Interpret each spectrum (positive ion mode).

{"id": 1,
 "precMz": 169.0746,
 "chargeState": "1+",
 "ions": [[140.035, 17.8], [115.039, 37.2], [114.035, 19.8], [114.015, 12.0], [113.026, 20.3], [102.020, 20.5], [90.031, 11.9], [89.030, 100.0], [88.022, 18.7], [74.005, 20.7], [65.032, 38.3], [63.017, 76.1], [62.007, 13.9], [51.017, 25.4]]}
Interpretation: Ion formula C11H9N2+; adduct and structure open. A better scan would help confirm this. Some main peaks are unassigned, so the spectrum may be mixed. Observed at 1.1 min.

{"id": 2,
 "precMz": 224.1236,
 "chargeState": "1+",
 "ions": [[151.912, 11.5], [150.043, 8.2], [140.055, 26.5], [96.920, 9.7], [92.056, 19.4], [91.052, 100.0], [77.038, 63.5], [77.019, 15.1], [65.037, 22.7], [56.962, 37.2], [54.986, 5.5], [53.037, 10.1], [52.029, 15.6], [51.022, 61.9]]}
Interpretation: Candidate ion formulas, none certain: C7H18N3O5+, score 0.16. Observed at 0.5 min.

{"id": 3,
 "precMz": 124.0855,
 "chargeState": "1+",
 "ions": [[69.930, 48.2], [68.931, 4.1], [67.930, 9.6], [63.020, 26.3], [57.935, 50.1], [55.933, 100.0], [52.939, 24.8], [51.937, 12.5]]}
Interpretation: Likely inorganic or metal-containing ion. Observed at 1.2 min.

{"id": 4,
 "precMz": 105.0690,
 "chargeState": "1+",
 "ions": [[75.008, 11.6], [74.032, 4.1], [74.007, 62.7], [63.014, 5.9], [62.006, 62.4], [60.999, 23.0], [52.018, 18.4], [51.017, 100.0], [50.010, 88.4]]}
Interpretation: Ion formula C8H9+; adduct and structure open. Some main peaks are unassigned, so the spectrum may be mixed. Observed at 1.9 min.

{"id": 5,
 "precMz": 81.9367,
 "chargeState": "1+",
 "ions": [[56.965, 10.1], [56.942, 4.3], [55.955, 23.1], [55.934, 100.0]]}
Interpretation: Likely inorganic or metal-containing ion. Observed at 0.3 min.

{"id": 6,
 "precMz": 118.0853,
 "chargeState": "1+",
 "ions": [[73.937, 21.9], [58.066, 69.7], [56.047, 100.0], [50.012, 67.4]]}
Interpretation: Ion formula C5H12NO2+; adduct and structure open. Some main peaks are unassigned, so the spectrum may be mixed. Observed at 1.3 min.

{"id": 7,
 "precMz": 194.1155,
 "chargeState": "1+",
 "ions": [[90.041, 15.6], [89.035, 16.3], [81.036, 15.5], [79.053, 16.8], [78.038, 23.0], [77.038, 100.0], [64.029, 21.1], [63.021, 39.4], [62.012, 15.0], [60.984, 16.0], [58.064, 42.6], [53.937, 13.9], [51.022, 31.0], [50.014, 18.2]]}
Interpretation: Likely formula C11H15NO2 ([M+H]+, ion C11H16NO2+). Observed at 0.1 min.
Peak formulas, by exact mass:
51.022 = C4H3+
58.064 = C3H8N+
63.021 = C5H3+
77.038 = C6H5+
79.053 = C6H7+

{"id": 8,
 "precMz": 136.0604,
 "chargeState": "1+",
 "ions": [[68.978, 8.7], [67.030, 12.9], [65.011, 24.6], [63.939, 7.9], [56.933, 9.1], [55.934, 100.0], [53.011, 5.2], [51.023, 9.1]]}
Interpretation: Tentative composition C5H6N5+. Some main peaks are unassigned, so the spectrum may be mixed. Observed at 1.2 min.

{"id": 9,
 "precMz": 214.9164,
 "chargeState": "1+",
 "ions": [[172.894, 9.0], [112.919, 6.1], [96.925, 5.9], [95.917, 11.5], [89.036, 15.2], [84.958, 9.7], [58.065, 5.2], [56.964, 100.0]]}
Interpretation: Likely inorganic or metal-containing ion. Observed at 0.3 min.

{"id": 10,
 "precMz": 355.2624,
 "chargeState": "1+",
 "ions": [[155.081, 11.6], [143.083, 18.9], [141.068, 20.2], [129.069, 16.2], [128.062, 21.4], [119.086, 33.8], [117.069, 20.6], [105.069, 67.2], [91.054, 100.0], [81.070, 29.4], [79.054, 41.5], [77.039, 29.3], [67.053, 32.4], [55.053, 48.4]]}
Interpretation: Tentative composition C24H35O2+. This ion alone may not settle the call. Observed at 1.9 min.
Peak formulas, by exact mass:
55.053 = C4H7+
67.053 = C5H7+
77.039 = C6H5+
79.054 = C6H7+
81.070 = C6H9+
91.054 = C7H7+
105.069 = C8H9+
117.069 = C9H9+
119.086 = C9H11+
129.069 = C10H9+
141.068 = C11H9+

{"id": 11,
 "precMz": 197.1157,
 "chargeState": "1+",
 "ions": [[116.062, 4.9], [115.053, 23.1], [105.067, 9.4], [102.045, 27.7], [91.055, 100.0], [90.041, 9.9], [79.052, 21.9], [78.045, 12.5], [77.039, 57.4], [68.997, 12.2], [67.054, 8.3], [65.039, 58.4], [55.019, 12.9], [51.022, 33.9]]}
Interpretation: Likely formula C11H16O3 ([M+H]+, ion C11H17O3+). Observed at 1.4 min.
Peak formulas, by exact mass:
51.022 = C4H3+
65.039 = C5H5+
67.054 = C5H7+
68.997 = C3HO2+
77.039 = C6H5+
91.055 = C7H7+
115.053 = C9H7+

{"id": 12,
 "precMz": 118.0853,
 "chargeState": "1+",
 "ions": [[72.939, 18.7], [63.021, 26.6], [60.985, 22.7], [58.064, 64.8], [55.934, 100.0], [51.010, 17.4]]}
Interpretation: Ion formula C5H12NO2+; adduct and structure open. Some main peaks are unassigned, so the spectrum may be mixed. Observed at 0.2 min.

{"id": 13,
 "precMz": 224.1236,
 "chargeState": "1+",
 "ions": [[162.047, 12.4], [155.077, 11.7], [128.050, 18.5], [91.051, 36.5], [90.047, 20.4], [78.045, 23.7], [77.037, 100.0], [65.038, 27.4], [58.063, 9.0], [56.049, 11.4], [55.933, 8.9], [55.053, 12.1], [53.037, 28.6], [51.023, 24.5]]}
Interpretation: Candidate ion formulas, none certain: C7H18N3O5+, score 0.14. Fragments with one fitting formula: 58.063 C3H8N+, 56.049 C3H6N+, 55.053 C4H7+, 51.023 C4H3+. Observed at 1.5 min.

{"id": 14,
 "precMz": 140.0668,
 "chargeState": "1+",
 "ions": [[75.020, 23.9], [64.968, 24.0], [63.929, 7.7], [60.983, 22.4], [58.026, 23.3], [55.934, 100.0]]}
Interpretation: Ion formula C5H11NNaO2+; adduct and structure open. This ion alone may not settle the call. Some main peaks are unassigned, so the spectrum may be mixed. Observed at 0.4 min.

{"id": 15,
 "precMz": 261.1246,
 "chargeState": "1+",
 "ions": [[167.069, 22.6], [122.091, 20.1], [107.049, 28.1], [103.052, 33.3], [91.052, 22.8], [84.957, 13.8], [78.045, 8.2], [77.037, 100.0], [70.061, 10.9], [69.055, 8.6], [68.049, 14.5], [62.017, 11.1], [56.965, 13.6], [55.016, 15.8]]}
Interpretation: [M+H]+ of C14H16N2O3; a weak lead is cyclo(tyrosyl-prolyl), O=C1NC(Cc2ccc(O)cc2)C(=O)N2CCCC12 or something close to it. Observed at 1.0 min.
Candidates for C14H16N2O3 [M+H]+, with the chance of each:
cyclo(tyrosyl-prolyl), O=C1NC(Cc2ccc(O)cc2)C(=O)N2CCCC12 (59%)
O=C1C2CCCN2C(=O)C(Cc2ccccc2)N1O (in silico) (3%)
not listed (38%)
Peak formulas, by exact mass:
68.049 = C4H6N+
77.037 = C6H5+
103.052 = C8H7+
107.049 = C7H7O+
167.069 = C9H11O3+

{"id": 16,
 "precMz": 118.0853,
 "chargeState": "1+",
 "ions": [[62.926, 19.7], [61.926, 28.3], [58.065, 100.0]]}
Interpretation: Ion formula C5H12NO2+; adduct and structure open. Observed at 1.8 min.
Peak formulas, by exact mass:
58.065 = C3H8N+

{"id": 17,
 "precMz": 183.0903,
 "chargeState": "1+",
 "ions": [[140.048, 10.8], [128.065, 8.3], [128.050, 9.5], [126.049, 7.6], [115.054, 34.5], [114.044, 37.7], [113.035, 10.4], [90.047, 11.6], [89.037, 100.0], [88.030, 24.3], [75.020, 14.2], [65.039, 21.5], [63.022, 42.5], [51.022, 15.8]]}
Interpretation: Tentatively Harman, Cc1nccc2c1[nH]c1ccccc12 (C12H10N2, [M+H]+). Observed at 1.2 min.
Candidates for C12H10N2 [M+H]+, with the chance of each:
Harman, Cc1nccc2c1[nH]c1ccccc12 (53%)
Marinoquinoline A, Cc1nc2ccccc2c2cc[nH]c12 (3%)
not listed (44%)
Peak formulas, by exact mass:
51.022 = C4H3+
63.022 = C5H3+
65.039 = C5H5+
89.037 = C7H5+
115.054 = C9H7+
128.050 = C9H6N+
140.048 = C10H6N+

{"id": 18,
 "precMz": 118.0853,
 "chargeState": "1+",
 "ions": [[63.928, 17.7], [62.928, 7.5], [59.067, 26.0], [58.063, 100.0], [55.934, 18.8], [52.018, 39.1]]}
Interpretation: Ion formula C5H12NO2+; adduct and structure open. A better scan would help confirm this. Some main peaks are unassigned, so the spectrum may be mixed. Observed at 1.8 min.

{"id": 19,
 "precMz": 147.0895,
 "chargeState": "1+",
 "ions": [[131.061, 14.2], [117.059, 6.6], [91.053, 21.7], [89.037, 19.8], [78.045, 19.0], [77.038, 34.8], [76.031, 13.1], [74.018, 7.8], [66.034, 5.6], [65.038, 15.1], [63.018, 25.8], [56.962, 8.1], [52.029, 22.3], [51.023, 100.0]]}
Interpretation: [M+H]+ of C9H10N2, probably Dimethylbenzimidazole, Cc1cc2nc[nH]c2cc1C. Observed at 1.0 min.
Candidates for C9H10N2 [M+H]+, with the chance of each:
Dimethylbenzimidazole, Cc1cc2nc[nH]c2cc1C (70%)
not listed (30%)
Peak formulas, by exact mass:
51.023 = C4H3+
65.038 = C5H5+
66.034 = C4H4N+
77.038 = C6H5+ phenyl
89.037 = C7H5+
91.053 = C7H7+
131.061 = C8H7N2+

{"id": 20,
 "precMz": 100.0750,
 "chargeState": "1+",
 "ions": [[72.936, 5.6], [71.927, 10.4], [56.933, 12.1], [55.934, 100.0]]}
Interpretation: Tentative composition C5H10NO+. Some main peaks are unassigned, so the spectrum may be mixed. Observed at 0.8 min.

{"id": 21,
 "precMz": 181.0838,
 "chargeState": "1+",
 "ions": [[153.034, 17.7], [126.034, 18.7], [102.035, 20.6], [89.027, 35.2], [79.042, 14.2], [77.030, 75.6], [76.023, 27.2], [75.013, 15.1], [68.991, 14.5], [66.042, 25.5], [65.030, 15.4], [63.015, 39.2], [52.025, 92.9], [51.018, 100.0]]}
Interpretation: Tentative composition C10H13O3+. Some main peaks are unassigned, so the spectrum may be mixed. Observed at 1.1 min.

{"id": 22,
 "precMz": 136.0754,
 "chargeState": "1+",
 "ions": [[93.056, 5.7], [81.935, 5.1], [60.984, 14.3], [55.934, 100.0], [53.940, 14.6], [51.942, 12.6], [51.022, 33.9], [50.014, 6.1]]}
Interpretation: Tentative composition C8H10NO+. A better scan would help confirm this. Some main peaks are unassigned, so the spectrum may be mixed. Observed at 1.3 min.

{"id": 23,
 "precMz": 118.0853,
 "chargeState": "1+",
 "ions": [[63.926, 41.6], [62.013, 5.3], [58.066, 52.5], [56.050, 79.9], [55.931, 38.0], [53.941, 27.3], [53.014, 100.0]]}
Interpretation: Tentative composition C5H12NO2+. Some main peaks are unassigned, so the spectrum may be mixed. Observed at 0.7 min.

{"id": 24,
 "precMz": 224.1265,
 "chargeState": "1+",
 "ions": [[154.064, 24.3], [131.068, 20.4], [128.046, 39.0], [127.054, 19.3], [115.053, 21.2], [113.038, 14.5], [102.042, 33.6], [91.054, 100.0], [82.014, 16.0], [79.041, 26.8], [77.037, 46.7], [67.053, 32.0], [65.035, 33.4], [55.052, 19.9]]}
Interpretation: Ion formula C12H18NO3+; adduct and structure open. A better scan would help confirm this. Observed at 1.5 min.
Peak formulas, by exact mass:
67.053 = C5H7+
77.037 = C6H5+
91.054 = C7H7+
113.038 = C9H5+
115.053 = C9H7+
127.054 = C10H7+
154.064 = C11H8N+

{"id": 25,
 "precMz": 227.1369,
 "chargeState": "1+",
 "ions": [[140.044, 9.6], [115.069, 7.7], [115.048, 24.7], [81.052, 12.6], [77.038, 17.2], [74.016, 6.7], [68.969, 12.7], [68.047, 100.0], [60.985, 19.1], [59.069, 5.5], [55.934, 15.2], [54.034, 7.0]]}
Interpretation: Ion formula C11H19N2O3+; adduct and structure open. A better scan would help confirm this. Observed at 1.1 min.

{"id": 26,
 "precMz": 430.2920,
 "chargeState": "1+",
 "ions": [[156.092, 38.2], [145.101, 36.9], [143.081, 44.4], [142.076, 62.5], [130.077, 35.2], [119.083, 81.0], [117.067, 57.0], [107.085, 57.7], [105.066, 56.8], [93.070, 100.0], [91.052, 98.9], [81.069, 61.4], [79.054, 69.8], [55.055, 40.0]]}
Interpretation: Tentative composition C26H40NO4+. Observed at 1.7 min.

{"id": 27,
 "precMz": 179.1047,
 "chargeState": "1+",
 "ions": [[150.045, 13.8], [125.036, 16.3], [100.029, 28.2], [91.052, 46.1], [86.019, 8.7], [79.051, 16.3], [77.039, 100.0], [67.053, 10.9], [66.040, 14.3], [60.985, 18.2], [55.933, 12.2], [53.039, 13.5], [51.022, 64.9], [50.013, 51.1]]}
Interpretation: Likely formula C11H14O2 ([M+H]+, ion C11H15O2+). A better scan would help confirm this. Observed at 1.4 min.
Peak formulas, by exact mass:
51.022 = C4H3+
53.039 = C4H5+
67.053 = C5H7+
77.039 = C6H5+

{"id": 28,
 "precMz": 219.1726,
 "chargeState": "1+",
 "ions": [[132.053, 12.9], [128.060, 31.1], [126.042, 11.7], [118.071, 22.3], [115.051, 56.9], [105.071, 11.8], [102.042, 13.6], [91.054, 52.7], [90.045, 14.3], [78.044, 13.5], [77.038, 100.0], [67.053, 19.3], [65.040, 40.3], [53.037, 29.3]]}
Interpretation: Likely formula C15H22O ([M+H]+, ion C15H23O+). A better scan would help confirm this. Observed at 1.8 min.
Peak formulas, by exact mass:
53.037 = C4H5+
65.040 = C5H5+
67.053 = C5H7+
77.038 = C6H5+
91.054 = C7H7+
105.071 = C8H9+

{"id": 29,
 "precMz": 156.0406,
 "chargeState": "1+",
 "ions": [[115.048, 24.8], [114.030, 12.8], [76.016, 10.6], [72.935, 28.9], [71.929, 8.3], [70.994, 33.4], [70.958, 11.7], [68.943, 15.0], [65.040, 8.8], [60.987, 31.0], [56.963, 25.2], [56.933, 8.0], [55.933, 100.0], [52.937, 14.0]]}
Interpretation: Losses from the precursor: C2H2O to 114.030. Observed at 0.6 min.

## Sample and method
Organism or sample type: Antarctic bacteria
MS platform: Agilent QTOF
Study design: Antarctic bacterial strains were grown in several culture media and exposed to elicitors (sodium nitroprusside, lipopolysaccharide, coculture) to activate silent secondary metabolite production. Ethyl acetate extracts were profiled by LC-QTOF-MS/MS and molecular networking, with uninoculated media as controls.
Medium: CGA
Treatment: lipopolysaccharide (LPS)
Project: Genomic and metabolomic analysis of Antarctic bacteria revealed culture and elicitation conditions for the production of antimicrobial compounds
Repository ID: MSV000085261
